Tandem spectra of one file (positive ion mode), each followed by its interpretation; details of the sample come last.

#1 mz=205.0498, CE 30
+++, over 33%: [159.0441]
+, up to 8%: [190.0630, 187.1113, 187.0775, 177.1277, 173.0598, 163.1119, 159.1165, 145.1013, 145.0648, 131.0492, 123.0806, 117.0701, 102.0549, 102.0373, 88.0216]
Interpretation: Tentatively 2-(2-oxochromen-8-yl)acetic acid, O=C(O)Cc1cccc2ccc(=O)oc12 (C11H8O4, [M+H]+). Retention 3.6 min.
Peak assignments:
- 131.0492: C9H7O+ loss of C2H2O3
- 159.0441: C10H7O2+ loss of CH2O2
Chance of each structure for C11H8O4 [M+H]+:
- 2-(2-oxochromen-8-yl)acetic acid, O=C(O)Cc1cccc2ccc(=O)oc12: 0.56
- 2-(1-oxoisochromen-3-yl)acetic acid, O=C(O)Cc1cc2ccccc2c(=O)o1: 0.04
- 2-(2-oxochromen-3-yl)acetic acid, O=C(O)Cc1cc2ccccc2oc1=O: 0.04
- none of these: 0.36

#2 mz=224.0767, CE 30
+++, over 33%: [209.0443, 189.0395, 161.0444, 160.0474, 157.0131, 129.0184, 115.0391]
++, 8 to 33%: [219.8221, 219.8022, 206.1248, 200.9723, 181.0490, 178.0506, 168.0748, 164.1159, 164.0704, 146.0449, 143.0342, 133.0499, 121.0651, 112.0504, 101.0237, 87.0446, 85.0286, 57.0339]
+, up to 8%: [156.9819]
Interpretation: Precursor loses H2O + NH3 to 189.0395. By mass alone: 161.0444 C6H9O5+, 146.0449 C5H8NO4+, 133.0499 C5H9O4+, 115.0391 C5H7O3+, 112.0504 C4H6N3O+, 101.0237 C4H5O3+, 87.0446 C4H7O2+, 85.0286 C4H5O2+, 57.0339 C3H5O+. Retention 3.6 min.

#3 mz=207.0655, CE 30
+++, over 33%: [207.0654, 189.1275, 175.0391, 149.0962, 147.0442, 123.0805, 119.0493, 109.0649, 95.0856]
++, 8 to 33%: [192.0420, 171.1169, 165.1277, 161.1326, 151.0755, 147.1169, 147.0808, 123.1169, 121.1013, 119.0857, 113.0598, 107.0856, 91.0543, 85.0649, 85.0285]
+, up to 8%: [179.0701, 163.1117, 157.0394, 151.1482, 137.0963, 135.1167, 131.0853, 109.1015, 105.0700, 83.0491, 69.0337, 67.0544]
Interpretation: Tentatively Sinapic acid, COc1cc(C=CC(=O)O)cc(OC)c1O (C11H12O5, [M+H-H2O]+). The spectrum may be mixed. Retention 3.6 min.
Peak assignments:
- 67.0544: C5H7+
- 69.0337: C4H5O+
- 83.0491: C5H7O+
- 85.0285: C4H5O2+
- 91.0543: C7H7+
- 105.0700: C8H9+
- 107.0856: C8H11+ loss of C3O4
- 109.0649: C7H9O+ loss of C4H2O3
- 119.0493: C8H7O+ loss of C3H4O3
- 119.0857: C9H11+ loss of C2O4
- 123.0805: C8H11O+ loss of C3O3
- 147.0442: C9H7O2+ loss of C2H4O2
- 151.0755: C9H11O2+ loss of C2O2
- 175.0391: C10H7O3+ loss of CH4O
- 179.0701: C10H11O3+ loss of CO
- 192.0420: C10H8O4+•
- 207.0654: precursor
Chance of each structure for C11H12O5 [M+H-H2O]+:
- Sinapic acid, COc1cc(C=CC(=O)O)cc(OC)c1O: 0.56
- 3-(4-hydroxy-2,5-dimethoxyphenyl)prop-2-enoic acid, COc1cc(C=CC(=O)O)c(OC)cc1O: 0.04
- none of these: 0.40

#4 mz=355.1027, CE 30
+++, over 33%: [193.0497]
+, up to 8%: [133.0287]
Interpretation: Likely Scopolin, COc1cc2ccc(=O)oc2cc1OC1OC(CO)C(O)C(O)C1O or a close isomer (C16H18O9, [M+H]+). Class: Coumarins and derivatives. Retention 3.6 min.
Peak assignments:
- 193.0497: C10H9O4+
Chance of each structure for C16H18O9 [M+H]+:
- Scopolin, COc1cc2ccc(=O)oc2cc1OC1OC(CO)C(O)C(O)C1O: 0.70
- Magnolioside, COc1cc2oc(=O)ccc2cc1OC1OC(CO)C(O)C(O)C1O: 0.04
- none of these: 0.26

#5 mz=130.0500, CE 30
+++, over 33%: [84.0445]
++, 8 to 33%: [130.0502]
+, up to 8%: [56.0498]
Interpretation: The ion is C5H8NO3+. A better scan would help confirm this. Retention 3.6 min.
Peak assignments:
- 84.0445: C4H6NO+ loss of CH2O2
- 130.0502: precursor
Chance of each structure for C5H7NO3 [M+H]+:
- Pyroglutamic acid, O=C1CCC(C(=O)O)N1: 0.27
- 2-methylidene-1,3-oxazolidine-4-carboxylic acid, C=C1NC(C(=O)O)CO1: 0.04
- 6-oxa-1-azabicyclo[3.1.0]hexane-2-carboxylic acid, O=C(O)C1CCC2ON21: 0.03
- none of these: 0.66

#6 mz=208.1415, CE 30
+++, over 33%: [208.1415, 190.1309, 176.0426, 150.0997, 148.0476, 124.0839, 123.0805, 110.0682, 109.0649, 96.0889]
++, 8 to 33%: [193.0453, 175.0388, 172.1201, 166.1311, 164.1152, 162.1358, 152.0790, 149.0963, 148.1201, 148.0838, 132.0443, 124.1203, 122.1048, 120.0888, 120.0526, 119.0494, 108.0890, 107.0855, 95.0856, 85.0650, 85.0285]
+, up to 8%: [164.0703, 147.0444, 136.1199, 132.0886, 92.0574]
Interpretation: The ion is C13H19O2+. What was isolated is the M+1 isotope of that ion. Retention 3.6 min.

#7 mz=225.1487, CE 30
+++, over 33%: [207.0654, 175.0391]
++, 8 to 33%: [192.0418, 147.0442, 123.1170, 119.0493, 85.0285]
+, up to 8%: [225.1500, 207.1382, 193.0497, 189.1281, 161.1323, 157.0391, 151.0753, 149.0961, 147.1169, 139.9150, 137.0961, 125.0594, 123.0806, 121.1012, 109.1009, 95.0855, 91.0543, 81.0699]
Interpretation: C13H21O3+; most likely C13H20O3 as [M+H]+. No structure assigned. Much of the strong signal is not assigned to this ion. The spectrum may be mixed. Retention 3.6 min.

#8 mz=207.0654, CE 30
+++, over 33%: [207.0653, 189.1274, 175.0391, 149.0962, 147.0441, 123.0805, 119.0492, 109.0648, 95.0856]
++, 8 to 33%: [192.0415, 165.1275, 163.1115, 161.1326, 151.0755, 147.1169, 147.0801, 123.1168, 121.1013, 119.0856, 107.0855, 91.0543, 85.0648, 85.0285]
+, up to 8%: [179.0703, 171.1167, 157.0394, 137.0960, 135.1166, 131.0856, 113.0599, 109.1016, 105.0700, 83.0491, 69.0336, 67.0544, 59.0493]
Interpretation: Tentatively Sinapic acid, COc1cc(C=CC(=O)O)cc(OC)c1O (C11H12O5, [M+H-H2O]+). The spectrum may be mixed. Retention 3.6 min.
Peak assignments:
- 67.0544: C5H7+
- 69.0336: C4H5O+
- 83.0491: C5H7O+
- 85.0285: C4H5O2+
- 91.0543: C7H7+
- 105.0700: C8H9+
- 107.0855: C8H11+ loss of C3O4
- 109.0648: C7H9O+ loss of C4H2O3
- 119.0492: C8H7O+ loss of C3H4O3
- 119.0856: C9H11+ loss of C2O4
- 123.0805: C8H11O+ loss of C3O3
- 147.0441: C9H7O2+ loss of C2H4O2
- 151.0755: C9H11O2+ loss of C2O2
- 175.0391: C10H7O3+ loss of CH4O
- 179.0703: C10H11O3+ loss of CO
- 192.0415: C10H8O4+•
- 207.0653: precursor
Chance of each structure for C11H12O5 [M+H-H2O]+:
- Sinapic acid, COc1cc(C=CC(=O)O)cc(OC)c1O: 0.56
- 3-(4-hydroxy-2,5-dimethoxyphenyl)prop-2-enoic acid, COc1cc(C=CC(=O)O)c(OC)cc1O: 0.04
- none of these: 0.40

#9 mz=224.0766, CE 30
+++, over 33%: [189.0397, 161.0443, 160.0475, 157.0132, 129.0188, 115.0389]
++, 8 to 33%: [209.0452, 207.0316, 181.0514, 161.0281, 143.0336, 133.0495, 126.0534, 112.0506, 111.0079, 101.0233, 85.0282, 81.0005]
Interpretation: Precursor loses H2O + NH3 to 189.0397. By mass alone: 161.0443 C6H9O5+, 133.0495 C5H9O4+, 115.0389 C5H7O3+, 112.0506 C4H6N3O+, 101.0233 C4H5O3+, 85.0282 C4H5O2+. Retention 3.6 min.

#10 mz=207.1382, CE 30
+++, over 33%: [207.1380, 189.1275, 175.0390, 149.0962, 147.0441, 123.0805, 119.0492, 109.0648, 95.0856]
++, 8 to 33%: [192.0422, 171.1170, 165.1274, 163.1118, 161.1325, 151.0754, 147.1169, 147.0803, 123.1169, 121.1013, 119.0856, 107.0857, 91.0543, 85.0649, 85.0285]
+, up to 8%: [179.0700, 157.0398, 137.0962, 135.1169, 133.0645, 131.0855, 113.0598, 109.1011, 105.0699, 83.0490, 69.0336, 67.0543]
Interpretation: The ion is C13H19O2+. May be an in-source fragment. Retention 3.7 min.
Peak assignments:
- 67.0543: C5H7+
- 69.0336: C4H5O+
- 83.0490: C5H7O+
- 85.0285: C4H5O2+
- 85.0649: C5H9O+
- 91.0543: C7H7+
- 95.0856: C7H11+
- 105.0699: C8H9+
- 107.0857: C8H11+
- 109.0648: C7H9O+ loss of C6H10O
- 109.1011: C8H13+ loss of C5H6O2
- 113.0598: C6H9O2+ loss of C7H10
- 119.0492: C8H7O+ loss of C5H12O
- 119.0856: C9H11+ loss of C4H8O2
- 121.1013: C9H13+ loss of C4H6O2
- 123.0805: C8H11O+ loss of C5H8O
- 123.1169: C9H15+ loss of C4H4O2
- 131.0855: C10H11+ loss of C3H8O2
- 133.0645: C9H9O+ loss of C4H10O
- 135.1169: C10H15+ loss of C3H4O2
- 137.0962: C9H13O+ loss of C4H6O
- 147.0803: C10H11O+ loss of C3H8O
- 147.1169: C11H15+ loss of C2H4O2
- 149.0962: C10H13O+ loss of C3H6O
- 151.0754: C9H11O2+ loss of C4H8
- 161.1325: C12H17+ loss of CH2O2
- 163.1118: C11H15O+ loss of C2H4O
- 165.1274: C11H17O+ loss of C2H2O
- 171.1170: C13H15+ loss of 2 H2O
- 189.1275: C13H17O+ loss of H2O
- 207.1380: precursor

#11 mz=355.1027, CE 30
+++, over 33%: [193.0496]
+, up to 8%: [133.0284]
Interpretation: Likely Scopolin, COc1cc2ccc(=O)oc2cc1OC1OC(CO)C(O)C(O)C1O or a close isomer (C16H18O9, [M+H]+). Class: Coumarins and derivatives. Retention 3.7 min.
Peak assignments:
- 193.0496: C10H9O4+
Chance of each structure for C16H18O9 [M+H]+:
- Scopolin, COc1cc2ccc(=O)oc2cc1OC1OC(CO)C(O)C(O)C1O: 0.70
- Magnolioside, COc1cc2oc(=O)ccc2cc1OC1OC(CO)C(O)C(O)C1O: 0.04
- none of these: 0.26

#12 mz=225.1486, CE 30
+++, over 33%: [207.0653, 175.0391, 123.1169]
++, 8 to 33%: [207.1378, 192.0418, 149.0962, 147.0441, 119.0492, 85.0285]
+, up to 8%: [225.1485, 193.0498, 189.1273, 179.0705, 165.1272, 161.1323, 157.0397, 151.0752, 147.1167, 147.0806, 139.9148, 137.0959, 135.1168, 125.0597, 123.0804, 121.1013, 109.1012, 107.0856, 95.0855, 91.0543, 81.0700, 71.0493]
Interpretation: C13H21O3+; most likely C13H20O3 as [M+H]+. No structure assigned. Much of the strong signal is not assigned to this ion. The spectrum may be mixed. Retention 3.7 min.

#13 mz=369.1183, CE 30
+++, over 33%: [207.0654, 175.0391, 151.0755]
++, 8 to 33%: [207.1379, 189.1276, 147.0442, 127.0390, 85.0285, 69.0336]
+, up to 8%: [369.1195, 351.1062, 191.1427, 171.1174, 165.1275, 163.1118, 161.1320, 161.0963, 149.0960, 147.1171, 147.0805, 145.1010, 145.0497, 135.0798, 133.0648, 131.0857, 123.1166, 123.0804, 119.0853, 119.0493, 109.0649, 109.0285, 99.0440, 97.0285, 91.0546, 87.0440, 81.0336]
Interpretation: Tentatively Sinapoylhexoside, COc1cc(C=CC(=O)OC2OC(CO)C(O)C(O)C2O)cc(OC)c1O or a related isomer (C17H22O10, [M+H-H2O]+). Class: Cinnamic acids and derivatives. Retention 3.7 min.
Peak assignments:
- 69.0336: C4H5O+
- 85.0285: C4H5O2+
- 97.0285: C5H5O2+
- 109.0649: C7H9O+
- 119.0493: C8H7O+
- 127.0390: C6H7O3+
- 131.0857: C10H11+
- 133.0648: C9H9O+
- 147.0442: C9H7O2+
- 147.0805: C10H11O+
- 151.0755: C9H11O2+
- 163.1118: C11H15O+
- 175.0391: C10H7O3+
- 189.1276: C13H17O+
- 207.0654: C11H11O4+
- 207.1379: C13H19O2+
- 369.1195: precursor
Chance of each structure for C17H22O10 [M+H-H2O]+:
- Sinapoylhexoside, COc1cc(C=CC(=O)OC2OC(CO)C(O)C(O)C2O)cc(OC)c1O: 0.27
- COc1cc(C=CC(=O)OC(C=O)C(O)C(O)C(O)CO)cc(OC)c1O: 0.07
- COc1cc(C=CC(=O)OC2C(O)OC(CO)C(O)C2O)cc(OC)c1O (in silico): 0.03
- none of these: 0.63

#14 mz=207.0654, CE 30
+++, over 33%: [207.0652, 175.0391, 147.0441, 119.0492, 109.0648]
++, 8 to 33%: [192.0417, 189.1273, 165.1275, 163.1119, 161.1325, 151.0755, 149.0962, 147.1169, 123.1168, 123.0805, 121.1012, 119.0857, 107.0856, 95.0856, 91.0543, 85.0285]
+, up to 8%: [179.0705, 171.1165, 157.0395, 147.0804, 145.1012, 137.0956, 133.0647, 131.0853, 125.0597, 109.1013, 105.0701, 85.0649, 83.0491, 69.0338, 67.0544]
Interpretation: Likely Sinapic acid, COc1cc(C=CC(=O)O)cc(OC)c1O (C11H12O5, [M+H-H2O]+). Class: Cinnamic acids and derivatives. The spectrum may be mixed. Retention 3.7 min.
Peak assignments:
- 85.0285: C4H5O2+
- 91.0543: C7H7+ benzyl/tropylium
- 105.0701: C8H9+
- 107.0856: C8H11+ loss of C3O4
- 109.0648: C7H9O+ loss of C4H2O3
- 119.0492: C8H7O+ loss of C3H4O3
- 119.0857: C9H11+ loss of C2O4
- 123.0805: C8H11O+ loss of C3O3
- 147.0441: C9H7O2+ coumaroyl acylium
- 151.0755: C9H11O2+ loss of C2O2
- 175.0391: C10H7O3+ loss of CH4O
- 179.0705: C10H11O3+ loss of CO
- 192.0417: C10H8O4+•
- 207.0652: precursor
Chance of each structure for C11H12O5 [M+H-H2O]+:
- Sinapic acid, COc1cc(C=CC(=O)O)cc(OC)c1O: 0.77
- none of these: 0.23

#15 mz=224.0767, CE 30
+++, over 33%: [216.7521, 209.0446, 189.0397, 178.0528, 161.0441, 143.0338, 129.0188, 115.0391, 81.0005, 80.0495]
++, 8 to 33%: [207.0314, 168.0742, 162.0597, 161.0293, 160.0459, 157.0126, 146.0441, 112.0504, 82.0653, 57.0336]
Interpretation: Precursor loses H2O + NH3 to 189.0397. By mass alone: 115.0391 C5H7O3+, 112.0504 C4H6N3O+, 57.0336 C3H5O+. Retention 3.7 min.

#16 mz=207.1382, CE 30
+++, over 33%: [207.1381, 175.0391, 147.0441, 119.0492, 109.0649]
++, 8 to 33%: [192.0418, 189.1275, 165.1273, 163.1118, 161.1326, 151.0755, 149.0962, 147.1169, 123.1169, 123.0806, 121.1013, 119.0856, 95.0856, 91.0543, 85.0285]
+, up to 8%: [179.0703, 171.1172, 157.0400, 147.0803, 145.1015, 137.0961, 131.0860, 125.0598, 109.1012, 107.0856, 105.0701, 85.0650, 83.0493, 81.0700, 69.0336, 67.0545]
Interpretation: The ion is C13H19O2+. May be an in-source fragment. Retention 3.7 min.
Peak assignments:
- 85.0285: C4H5O2+
- 85.0650: C5H9O+
- 91.0543: C7H7+
- 95.0856: C7H11+
- 105.0701: C8H9+
- 107.0856: C8H11+
- 109.0649: C7H9O+ loss of C6H10O
- 109.1012: C8H13+ loss of C5H6O2
- 119.0492: C8H7O+ loss of C5H12O
- 119.0856: C9H11+ loss of C4H8O2
- 121.1013: C9H13+ loss of C4H6O2
- 123.0806: C8H11O+ loss of C5H8O
- 123.1169: C9H15+ loss of C4H4O2
- 125.0598: C7H9O2+ loss of C6H10
- 131.0860: C10H11+ loss of C3H8O2
- 147.0803: C10H11O+ loss of C3H8O
- 147.1169: C11H15+ loss of C2H4O2
- 149.0962: C10H13O+ loss of C3H6O
- 151.0755: C9H11O2+ loss of C4H8
- 161.1326: C12H17+ loss of CH2O2
- 163.1118: C11H15O+ loss of C2H4O
- 165.1273: C11H17O+ loss of C2H2O
- 171.1172: C13H15+ loss of 2 H2O
- 189.1275: C13H17O+ loss of H2O
- 207.1381: precursor

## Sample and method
Organism or sample type: Arabidopsis thaliana
Instrument: Thermo Q Exactive HF hybrid Orbitrap
Sample: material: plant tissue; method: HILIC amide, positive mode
Study: Arabidopsis Nit1 knockout metabolomics
Accession: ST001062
